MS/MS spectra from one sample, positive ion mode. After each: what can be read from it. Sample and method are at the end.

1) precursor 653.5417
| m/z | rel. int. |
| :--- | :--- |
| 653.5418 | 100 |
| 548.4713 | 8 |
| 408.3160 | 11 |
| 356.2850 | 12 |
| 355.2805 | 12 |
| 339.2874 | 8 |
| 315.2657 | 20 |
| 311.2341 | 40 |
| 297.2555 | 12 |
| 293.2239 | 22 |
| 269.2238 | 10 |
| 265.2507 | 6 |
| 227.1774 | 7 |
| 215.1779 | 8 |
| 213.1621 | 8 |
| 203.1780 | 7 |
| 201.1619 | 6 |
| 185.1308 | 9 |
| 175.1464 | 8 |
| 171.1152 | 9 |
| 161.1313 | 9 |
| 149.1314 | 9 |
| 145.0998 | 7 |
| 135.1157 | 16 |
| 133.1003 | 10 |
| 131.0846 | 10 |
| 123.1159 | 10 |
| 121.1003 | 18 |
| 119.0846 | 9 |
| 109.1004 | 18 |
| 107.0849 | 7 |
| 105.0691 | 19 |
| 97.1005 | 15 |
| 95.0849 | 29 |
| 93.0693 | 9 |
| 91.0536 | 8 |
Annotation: Low-mass fragments fit 171.1152 C13H15+, 161.1313 C12H17+, 149.1314 C11H17+, 145.0998 C11H13+, 135.1157 C10H15+, 133.1003 C10H13+, 131.0846 C10H11+, 123.1159 C9H15+, 121.1003 C9H13+, 119.0846 C9H11+, 109.1004 C8H13+, 107.0849 C8H11+, 105.0691 C8H9+, 97.1005 C7H13+, 95.0849 C7H11+, 93.0693 C7H9+, 91.0536 C7H7+. Tentative formulas, best first: C38H73N2O6+ (95% of fragment height). tR 60.6 min.

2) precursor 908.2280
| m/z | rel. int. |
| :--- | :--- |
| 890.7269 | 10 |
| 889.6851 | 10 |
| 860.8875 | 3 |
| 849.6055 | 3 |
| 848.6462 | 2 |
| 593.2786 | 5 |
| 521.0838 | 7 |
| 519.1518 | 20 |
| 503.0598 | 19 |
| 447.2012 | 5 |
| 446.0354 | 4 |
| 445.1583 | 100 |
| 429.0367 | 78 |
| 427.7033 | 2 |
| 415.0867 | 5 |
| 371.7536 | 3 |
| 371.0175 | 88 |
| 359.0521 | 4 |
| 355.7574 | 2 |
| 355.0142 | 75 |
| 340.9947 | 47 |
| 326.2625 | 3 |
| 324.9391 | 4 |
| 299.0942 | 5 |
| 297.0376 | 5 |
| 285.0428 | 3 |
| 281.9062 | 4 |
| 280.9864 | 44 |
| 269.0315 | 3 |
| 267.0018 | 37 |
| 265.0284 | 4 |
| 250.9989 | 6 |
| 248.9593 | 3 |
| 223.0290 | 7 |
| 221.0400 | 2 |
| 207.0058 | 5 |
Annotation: Likely siloxane background ion. This scan alone may not settle the call. tR 58.5 min.

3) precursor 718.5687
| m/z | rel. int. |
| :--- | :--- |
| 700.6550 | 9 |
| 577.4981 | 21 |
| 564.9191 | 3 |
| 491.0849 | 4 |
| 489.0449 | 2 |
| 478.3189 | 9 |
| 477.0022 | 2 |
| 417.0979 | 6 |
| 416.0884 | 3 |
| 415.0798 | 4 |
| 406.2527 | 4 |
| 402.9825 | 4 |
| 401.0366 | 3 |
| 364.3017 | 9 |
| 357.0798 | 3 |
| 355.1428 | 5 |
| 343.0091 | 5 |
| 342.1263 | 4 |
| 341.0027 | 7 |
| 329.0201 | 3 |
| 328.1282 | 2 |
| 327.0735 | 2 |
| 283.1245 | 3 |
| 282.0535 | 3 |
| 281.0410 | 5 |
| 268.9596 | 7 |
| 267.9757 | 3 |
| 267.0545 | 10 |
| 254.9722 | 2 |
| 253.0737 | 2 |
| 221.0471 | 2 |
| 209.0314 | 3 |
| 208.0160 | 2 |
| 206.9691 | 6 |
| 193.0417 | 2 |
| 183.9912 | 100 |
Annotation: Ion formula probably C40H81NO7P+. tR 61.8 min.
Fragment ions: 183.9912 C7H5O4P+•

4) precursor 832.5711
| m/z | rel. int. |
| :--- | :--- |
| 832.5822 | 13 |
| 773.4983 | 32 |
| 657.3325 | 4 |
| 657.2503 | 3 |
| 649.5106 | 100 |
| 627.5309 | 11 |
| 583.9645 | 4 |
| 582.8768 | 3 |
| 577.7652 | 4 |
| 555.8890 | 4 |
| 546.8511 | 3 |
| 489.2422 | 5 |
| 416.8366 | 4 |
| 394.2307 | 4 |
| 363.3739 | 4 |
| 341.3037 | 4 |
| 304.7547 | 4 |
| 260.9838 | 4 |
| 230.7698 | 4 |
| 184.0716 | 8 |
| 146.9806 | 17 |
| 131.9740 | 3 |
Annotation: The ion is C46H84NNaO8P+. Class: Glycerophospholipids. tR 55.9 min.
Fragment ions: 146.9806 C2H5NaO4P+; 341.3037 C21H41O3+; 627.5309 C41H71O4+; 832.5822 C46H84NNaO8P+ precursor

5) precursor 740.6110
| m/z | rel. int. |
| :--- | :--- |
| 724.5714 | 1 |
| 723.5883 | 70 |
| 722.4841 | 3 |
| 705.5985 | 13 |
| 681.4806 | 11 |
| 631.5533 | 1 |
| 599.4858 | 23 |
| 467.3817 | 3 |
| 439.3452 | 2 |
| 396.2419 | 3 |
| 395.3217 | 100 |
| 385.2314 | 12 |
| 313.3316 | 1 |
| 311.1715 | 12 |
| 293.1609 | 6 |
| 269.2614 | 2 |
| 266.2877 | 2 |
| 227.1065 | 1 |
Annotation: Ion formula probably C47H82NO5+. tR 62.8 min.

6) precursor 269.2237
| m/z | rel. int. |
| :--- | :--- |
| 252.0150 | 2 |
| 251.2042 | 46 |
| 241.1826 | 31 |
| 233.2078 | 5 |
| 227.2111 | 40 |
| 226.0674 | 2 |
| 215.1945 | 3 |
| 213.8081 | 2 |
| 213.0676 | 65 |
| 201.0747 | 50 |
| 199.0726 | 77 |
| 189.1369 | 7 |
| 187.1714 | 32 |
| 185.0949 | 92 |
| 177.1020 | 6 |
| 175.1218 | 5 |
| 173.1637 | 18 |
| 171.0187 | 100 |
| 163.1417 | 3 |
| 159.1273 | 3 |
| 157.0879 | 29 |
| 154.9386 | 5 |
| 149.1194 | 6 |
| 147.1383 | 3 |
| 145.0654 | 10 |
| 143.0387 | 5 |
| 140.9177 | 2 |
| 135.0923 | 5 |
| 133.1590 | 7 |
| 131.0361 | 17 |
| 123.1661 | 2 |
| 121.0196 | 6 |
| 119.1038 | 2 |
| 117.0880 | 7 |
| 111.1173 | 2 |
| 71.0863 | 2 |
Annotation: Ion formula probably C20H29+. This ion alone may not settle the call. Much of the strong signal is not assigned to this ion. tR 61.2 min.

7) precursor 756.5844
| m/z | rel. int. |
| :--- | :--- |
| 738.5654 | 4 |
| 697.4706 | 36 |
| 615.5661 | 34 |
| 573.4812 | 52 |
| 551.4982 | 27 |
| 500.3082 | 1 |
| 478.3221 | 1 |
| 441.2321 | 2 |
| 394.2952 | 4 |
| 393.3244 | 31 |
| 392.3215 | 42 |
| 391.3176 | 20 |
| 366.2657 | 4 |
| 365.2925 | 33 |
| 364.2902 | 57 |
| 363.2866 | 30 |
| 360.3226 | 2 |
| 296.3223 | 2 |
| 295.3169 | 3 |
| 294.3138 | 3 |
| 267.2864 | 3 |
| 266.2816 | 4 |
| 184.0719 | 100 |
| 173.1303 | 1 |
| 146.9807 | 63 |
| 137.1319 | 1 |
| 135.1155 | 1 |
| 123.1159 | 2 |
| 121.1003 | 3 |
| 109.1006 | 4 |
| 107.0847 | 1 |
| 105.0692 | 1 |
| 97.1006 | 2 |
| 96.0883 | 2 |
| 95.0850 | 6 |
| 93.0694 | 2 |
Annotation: The ion is C43H83NO7P+. tR 59.1 min.

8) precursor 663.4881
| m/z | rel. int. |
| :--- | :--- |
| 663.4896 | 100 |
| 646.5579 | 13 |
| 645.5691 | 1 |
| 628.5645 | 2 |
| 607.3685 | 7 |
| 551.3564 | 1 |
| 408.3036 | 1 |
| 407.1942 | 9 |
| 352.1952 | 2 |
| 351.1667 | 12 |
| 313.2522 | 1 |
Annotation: The ion is C41H68NaO5+. This ion alone may not settle the call. tR 57.7 min.

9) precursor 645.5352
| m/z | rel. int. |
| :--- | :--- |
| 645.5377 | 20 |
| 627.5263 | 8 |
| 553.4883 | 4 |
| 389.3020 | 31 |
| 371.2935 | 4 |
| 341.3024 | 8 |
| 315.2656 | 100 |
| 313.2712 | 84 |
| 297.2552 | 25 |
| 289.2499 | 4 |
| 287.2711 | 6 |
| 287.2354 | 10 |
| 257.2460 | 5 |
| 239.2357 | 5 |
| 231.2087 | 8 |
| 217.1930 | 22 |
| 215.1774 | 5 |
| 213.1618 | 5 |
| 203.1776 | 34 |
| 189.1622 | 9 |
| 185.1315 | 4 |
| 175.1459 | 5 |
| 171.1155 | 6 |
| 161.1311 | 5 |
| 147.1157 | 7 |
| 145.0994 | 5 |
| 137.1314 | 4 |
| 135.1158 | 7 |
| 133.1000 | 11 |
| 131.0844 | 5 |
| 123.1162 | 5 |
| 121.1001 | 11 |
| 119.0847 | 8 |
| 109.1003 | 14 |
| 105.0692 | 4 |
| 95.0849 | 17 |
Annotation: Tentative formulas, best first: C36H73N2O7+ (93% of fragment height). If right, neutral C36H72N2O7, [M+H]+. Assuming C36H73N2O7+: fragment formulas: 627.5263 C36H71N2O6+, 341.3024 C21H41O3+, 315.2656 C22H35O+, 313.2712 C19H37O3+, 297.2552 C22H33+, 287.2711 C21H35+, 287.2354 C20H31O+, 257.2460 C16H33O2+, 239.2357 C16H31O+, 231.2087 C17H27+, 217.1930 C16H25+, 215.1774 C16H23+, 213.1618 C16H21+, 203.1776 C15H23+, 189.1622 C14H21+, 175.1459 C13H19+, 171.1155 C13H15+, 161.1311 C12H17+, 147.1157 C11H15+, 145.0994 C11H13+, 135.1158 C10H15+, 133.1000 C10H13+, 131.0844 C10H11+, 123.1162 C9H15+, 121.1001 C9H13+, 119.0847 C9H11+, 109.1003 C8H13+, 95.0849 C7H11+. tR 60.5 min.

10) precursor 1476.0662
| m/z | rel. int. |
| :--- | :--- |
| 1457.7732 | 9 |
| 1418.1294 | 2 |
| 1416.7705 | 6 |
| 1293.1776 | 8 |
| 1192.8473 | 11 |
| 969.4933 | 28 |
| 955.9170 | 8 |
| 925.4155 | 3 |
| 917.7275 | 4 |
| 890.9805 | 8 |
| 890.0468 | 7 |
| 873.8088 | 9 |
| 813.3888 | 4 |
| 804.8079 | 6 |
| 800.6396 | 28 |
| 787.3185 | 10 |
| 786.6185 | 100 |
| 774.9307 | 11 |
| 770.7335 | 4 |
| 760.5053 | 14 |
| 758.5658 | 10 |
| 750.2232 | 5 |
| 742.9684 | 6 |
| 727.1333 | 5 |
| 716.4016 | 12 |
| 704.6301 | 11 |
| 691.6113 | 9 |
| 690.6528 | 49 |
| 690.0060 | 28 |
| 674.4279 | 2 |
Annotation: Ion formula probably C84H153N2O14P2+. This ion alone may not settle the call. Much of the strong signal is not assigned to this ion. tR 56.3 min.

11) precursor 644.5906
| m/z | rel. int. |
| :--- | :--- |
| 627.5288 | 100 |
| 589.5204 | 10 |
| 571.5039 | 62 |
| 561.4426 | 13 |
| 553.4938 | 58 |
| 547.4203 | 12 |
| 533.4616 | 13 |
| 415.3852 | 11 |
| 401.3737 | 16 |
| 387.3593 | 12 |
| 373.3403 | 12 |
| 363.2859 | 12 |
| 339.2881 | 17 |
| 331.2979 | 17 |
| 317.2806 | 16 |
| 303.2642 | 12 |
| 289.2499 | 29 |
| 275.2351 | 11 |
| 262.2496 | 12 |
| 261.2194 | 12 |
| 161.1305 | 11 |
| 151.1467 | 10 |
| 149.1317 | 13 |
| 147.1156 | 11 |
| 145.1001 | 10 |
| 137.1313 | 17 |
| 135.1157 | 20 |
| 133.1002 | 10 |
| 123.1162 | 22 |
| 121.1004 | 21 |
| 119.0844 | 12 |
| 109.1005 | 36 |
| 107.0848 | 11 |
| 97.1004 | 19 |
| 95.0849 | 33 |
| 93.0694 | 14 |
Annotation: Low-mass fragments fit 151.1467 C11H19+, 149.1317 C11H17+, 147.1156 C11H15+, 145.1001 C11H13+, 137.1313 C10H17+, 135.1157 C10H15+, 133.1002 C10H13+, 123.1162 C9H15+, 121.1004 C9H13+, 119.0844 C9H11+, 109.1005 C8H13+, 107.0848 C8H11+, 97.1004 C7H13+, 95.0849 C7H11+, 93.0694 C7H9+. tR 59.4 min.

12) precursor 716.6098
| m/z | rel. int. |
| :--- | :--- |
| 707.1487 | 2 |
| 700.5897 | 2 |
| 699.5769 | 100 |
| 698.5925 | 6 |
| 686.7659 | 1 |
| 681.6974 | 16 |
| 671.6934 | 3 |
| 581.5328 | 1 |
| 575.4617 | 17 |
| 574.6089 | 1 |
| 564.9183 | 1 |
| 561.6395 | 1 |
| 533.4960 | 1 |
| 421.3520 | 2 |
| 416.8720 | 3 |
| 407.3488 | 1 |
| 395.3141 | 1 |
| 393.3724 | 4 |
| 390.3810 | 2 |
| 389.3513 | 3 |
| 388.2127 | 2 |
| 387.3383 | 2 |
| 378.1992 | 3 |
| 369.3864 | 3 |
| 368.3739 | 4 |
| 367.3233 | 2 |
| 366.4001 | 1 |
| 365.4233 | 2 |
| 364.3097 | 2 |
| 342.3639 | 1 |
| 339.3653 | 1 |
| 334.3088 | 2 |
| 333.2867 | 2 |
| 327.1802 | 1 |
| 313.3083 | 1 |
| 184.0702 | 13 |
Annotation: Tentative formulas, best first: C45H82NO5+ (35% of fragment height). tR 61.3 min.

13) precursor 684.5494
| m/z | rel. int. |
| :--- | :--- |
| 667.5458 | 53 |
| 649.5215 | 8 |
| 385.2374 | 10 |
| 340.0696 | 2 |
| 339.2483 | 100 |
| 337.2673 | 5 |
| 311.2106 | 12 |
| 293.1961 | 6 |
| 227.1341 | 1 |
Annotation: The ion is C43H74NO5+. This scan alone may not settle the call. Much of the strong signal is not assigned to this ion. tR 57.9 min.

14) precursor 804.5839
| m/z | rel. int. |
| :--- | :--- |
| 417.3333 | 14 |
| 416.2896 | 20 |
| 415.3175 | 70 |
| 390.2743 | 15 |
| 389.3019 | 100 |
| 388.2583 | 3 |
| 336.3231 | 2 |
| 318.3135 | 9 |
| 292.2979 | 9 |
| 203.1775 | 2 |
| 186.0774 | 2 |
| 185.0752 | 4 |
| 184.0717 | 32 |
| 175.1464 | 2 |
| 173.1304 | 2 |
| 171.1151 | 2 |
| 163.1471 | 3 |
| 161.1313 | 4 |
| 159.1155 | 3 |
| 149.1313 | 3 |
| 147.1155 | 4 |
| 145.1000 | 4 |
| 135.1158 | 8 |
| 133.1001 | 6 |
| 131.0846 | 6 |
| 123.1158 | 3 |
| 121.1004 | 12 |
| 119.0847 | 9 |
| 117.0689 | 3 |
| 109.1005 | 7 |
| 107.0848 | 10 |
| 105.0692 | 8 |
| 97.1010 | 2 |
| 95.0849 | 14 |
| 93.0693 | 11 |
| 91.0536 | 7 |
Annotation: Ion formula probably C47H83NO7P+. This scan alone may not settle the call. tR 57.9 min.
Fragment ions: 91.0536 C7H7+; 93.0693 C7H9+; 95.0849 C7H11+; 105.0692 C8H9+; 107.0848 C8H11+; 109.1005 C8H13+; 119.0847 C9H11+; 121.1004 C9H13+; 131.0846 C10H11+; 133.1001 C10H13+; 135.1158 C10H15+; 145.1000 C11H13+; 147.1155 C11H15+; 161.1313 C12H17+; 184.0717 C5H15NO4P+; 292.2979 C20H38N+; 318.3135 C22H40N+; 389.3019 C25H41O3+; 390.2743 C20H41NO4P+; 415.3175 C27H43O3+; 416.2896 C22H43NO4P+; 417.3333 C27H45O3+

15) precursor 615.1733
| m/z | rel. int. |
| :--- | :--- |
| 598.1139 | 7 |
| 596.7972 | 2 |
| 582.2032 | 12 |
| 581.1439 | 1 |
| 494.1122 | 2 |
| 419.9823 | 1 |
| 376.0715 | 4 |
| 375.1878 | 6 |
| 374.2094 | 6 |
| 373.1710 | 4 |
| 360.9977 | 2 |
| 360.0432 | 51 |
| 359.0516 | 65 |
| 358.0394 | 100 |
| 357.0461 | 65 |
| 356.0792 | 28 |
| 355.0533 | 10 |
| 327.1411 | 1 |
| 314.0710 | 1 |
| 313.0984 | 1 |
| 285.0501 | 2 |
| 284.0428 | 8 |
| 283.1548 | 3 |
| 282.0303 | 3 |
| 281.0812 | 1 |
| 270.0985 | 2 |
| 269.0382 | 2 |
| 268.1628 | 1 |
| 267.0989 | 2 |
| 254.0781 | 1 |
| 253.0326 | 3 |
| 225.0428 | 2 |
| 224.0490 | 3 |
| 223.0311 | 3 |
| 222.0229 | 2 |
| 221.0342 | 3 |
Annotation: Tentative formulas, best first: C27H32N2NaO13+ (89% of fragment height). tR 57.8 min.

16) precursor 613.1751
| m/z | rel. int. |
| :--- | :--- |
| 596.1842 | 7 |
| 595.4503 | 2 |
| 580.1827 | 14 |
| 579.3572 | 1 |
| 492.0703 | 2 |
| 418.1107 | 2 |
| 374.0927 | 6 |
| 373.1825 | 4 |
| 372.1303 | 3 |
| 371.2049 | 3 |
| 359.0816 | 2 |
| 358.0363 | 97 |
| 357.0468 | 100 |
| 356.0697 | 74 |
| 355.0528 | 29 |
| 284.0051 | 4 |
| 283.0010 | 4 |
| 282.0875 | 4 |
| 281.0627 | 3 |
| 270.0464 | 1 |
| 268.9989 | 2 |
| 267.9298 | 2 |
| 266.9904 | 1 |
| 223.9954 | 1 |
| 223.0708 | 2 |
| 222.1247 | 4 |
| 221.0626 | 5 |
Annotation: Tentative formulas, best first: C25H33N4O12S+ (86% of fragment height). tR 57.7 min.

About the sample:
Organism: Mus musculus
Preparation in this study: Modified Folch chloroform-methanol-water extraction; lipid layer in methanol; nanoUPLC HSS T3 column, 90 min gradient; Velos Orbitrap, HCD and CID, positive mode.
Sample: strain: C57BL/6J; material: lung; method: LC-MS/MS lipidomics, HSS T3 column, Velos Orbitrap, positive mode
Data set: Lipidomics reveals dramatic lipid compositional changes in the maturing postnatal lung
Tags: lipidomics, metabolomics, lung, development, proteomics
